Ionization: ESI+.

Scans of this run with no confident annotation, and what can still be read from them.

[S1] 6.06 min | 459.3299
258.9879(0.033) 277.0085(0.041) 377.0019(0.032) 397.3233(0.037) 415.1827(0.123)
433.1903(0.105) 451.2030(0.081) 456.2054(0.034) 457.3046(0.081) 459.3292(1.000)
Tentative composition C23H48NaO7+. Another ion of the same compound would help confirm this.

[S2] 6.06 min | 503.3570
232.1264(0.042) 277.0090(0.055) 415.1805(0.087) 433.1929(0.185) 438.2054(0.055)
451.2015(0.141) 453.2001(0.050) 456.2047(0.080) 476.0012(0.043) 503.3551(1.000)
Tentative composition C25H52NaO8+. Another ion of the same compound would help confirm this.

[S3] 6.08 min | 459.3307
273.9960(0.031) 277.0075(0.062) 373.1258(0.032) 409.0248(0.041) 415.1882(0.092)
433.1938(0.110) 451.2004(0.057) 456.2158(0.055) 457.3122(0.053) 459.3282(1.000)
Tentative composition C23H48NaO7+. Another ion of the same compound would help confirm this.

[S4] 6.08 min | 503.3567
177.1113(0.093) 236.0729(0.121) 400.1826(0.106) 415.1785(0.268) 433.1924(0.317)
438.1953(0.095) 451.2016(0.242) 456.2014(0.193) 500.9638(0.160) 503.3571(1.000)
Tentative composition C25H52NaO8+. Another ion of the same compound would help confirm this. Some main peaks are unassigned, so the spectrum may be mixed.

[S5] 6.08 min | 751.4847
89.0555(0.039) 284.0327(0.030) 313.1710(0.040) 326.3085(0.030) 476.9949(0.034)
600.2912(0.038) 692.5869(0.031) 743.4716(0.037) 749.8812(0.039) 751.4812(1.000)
Tentative composition C36H72NaO14+. A better scan would help confirm this.

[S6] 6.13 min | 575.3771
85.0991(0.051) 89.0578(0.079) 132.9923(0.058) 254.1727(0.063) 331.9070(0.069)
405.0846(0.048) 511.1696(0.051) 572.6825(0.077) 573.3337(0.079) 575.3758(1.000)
Tentative composition C28H56NaO10+. A better scan would help confirm this.

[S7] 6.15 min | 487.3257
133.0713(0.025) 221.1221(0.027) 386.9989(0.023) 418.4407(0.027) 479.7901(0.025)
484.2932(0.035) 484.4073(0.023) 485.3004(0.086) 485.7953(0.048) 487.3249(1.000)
Tentative composition C24H48NaO8+. Another ion of the same compound would help confirm this.

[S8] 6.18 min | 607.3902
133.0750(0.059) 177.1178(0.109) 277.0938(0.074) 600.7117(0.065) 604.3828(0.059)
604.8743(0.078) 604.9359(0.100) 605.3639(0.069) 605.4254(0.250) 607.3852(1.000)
Small ions: 133.0750 C8H9N2+. No formula scored well. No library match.
